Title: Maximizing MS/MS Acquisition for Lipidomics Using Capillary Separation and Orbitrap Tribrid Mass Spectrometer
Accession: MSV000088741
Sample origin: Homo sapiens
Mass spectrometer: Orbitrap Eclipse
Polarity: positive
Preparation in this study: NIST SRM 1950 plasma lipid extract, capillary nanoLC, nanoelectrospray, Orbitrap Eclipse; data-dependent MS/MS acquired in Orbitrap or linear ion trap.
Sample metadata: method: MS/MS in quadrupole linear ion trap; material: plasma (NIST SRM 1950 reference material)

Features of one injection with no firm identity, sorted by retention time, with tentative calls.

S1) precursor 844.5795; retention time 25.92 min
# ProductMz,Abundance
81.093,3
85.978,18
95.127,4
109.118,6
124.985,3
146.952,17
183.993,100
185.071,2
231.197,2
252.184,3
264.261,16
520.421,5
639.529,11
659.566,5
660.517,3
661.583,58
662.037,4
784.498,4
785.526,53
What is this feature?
Best ion formula, uncertain: C47H84NNaO8P+. This ion alone may not settle the call.

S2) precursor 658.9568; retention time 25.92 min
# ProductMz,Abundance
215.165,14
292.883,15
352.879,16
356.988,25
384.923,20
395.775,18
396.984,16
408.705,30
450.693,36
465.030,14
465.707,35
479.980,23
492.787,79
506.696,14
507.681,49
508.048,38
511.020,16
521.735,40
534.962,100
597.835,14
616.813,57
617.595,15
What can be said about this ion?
Reads as inorganic or metal-containing ion. Confidence 0.65.

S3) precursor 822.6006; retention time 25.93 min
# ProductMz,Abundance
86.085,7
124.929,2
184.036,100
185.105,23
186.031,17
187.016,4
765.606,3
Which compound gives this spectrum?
Best ion formula, uncertain: C47H85NO8P+.
Annotated peaks: m/z 184.036 C4H11NO5P+; m/z 186.031 C7H9NO3P+

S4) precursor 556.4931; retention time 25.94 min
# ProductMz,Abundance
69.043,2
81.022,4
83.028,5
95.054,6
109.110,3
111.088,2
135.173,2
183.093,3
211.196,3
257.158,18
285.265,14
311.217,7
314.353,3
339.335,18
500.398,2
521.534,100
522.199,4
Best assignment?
Ion formula C33H66NO5+; adduct and structure open. A better scan would help confirm this. Much of the strong signal is not assigned to this ion.

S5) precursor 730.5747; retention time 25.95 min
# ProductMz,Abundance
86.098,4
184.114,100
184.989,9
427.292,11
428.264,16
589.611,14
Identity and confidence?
Best ion formula, uncertain: C41H81NO7P+. This ion alone may not settle the call. Much of the strong signal is not assigned to this ion.

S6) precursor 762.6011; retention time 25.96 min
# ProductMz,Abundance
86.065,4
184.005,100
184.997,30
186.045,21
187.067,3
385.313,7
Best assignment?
Best ion formula, uncertain: C42H85NO8P+. Much of the strong signal is not assigned to this ion.

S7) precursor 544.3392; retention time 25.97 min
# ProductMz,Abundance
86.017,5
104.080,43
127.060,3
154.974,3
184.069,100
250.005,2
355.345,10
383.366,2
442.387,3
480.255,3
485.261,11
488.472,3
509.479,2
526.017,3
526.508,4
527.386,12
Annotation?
Ion formula C28H51NO7P+; adduct and structure open.

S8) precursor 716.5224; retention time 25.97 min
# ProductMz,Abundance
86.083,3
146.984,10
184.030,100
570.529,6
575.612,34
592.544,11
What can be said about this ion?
Best ion formula, uncertain: C39H75NO8P+. Confidence 0.65.
Annotated peaks: m/z 146.984 C4H4O4P+

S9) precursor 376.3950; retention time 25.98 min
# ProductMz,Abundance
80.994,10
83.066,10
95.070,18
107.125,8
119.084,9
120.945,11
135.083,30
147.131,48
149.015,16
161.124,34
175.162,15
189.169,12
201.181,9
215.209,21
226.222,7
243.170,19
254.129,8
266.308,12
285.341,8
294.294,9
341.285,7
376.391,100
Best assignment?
No annotation.

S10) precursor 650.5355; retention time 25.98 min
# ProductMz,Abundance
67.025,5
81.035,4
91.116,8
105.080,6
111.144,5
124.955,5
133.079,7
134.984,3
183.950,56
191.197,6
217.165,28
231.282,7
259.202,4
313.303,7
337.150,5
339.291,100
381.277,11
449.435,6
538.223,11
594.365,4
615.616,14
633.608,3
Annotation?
Best ion formula, uncertain: C39H72NO6+.

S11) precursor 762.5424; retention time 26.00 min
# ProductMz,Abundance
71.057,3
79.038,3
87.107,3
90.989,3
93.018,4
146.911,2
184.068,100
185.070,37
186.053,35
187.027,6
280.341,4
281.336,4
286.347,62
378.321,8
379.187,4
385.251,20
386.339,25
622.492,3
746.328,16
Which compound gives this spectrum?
Best ion formula, uncertain: C44H77NO7P+. Much of the strong signal is not assigned to this ion.

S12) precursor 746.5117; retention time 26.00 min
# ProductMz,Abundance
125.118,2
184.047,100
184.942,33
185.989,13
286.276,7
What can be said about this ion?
Best ion formula, uncertain: C41H74NNaO7P+. This ion alone may not settle the call.

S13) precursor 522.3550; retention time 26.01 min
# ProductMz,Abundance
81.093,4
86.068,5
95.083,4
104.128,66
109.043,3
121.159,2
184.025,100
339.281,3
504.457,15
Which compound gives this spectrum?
Best ion formula, uncertain: C26H53NO7P+. A better scan would help confirm this.

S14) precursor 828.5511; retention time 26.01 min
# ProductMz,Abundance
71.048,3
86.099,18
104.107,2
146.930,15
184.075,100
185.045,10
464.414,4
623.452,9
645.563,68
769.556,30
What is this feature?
Best ion formula, uncertain: C48H79NO8P+. A better scan would help confirm this.

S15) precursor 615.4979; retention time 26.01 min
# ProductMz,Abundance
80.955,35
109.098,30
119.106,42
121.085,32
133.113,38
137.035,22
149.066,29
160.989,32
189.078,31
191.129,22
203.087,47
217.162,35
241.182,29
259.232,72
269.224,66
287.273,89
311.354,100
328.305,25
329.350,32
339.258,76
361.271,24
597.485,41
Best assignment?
Best ion formula, uncertain: C39H67O5+. This ion alone may not settle the call.

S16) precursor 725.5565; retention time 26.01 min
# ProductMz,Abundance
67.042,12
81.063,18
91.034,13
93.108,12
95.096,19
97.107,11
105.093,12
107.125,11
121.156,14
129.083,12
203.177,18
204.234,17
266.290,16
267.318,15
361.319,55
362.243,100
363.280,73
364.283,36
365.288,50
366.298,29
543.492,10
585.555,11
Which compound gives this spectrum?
Possibly a dimer of the ion at 363.280. Formula candidates: C39H79N2NaO6P+ 0.39.

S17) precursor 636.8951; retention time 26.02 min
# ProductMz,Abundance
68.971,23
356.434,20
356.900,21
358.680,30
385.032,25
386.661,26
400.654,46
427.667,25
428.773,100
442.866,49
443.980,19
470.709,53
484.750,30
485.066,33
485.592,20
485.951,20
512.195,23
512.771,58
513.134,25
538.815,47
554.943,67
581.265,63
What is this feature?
Reads as inorganic or metal-containing ion. Confidence 0.65.

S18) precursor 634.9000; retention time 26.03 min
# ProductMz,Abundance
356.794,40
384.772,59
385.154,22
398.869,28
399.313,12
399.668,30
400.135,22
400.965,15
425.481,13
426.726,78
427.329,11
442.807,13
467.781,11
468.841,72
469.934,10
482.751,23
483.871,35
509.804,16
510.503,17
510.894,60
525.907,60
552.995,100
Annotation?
Reads as inorganic or metal-containing ion. Confidence 0.65.

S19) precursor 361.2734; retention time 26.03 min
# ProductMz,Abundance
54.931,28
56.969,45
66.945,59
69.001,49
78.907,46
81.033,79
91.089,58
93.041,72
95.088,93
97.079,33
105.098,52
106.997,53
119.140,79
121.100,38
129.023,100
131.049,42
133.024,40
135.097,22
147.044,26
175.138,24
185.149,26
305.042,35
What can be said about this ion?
Best ion formula, uncertain: C23H37O3+. Much of the strong signal is not assigned to this ion.

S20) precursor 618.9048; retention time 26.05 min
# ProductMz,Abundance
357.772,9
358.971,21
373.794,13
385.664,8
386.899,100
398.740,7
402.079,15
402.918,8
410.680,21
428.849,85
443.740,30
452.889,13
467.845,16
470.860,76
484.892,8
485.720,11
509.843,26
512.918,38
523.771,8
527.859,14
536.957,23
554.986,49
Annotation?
Reads as inorganic or metal-containing ion. Confidence 0.65.

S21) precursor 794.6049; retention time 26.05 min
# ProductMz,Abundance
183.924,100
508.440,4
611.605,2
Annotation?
Best ion formula, uncertain: C46H85NO7P+. This ion alone may not settle the call. Much of the strong signal is not assigned to this ion.

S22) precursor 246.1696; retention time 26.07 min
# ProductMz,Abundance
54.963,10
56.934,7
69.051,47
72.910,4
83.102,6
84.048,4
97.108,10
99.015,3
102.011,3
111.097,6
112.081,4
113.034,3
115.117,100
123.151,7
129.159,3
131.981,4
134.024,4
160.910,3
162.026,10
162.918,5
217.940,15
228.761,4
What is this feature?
Best ion formula, uncertain: C12H24NO4+. A better scan would help confirm this. Much of the strong signal is not assigned to this ion.
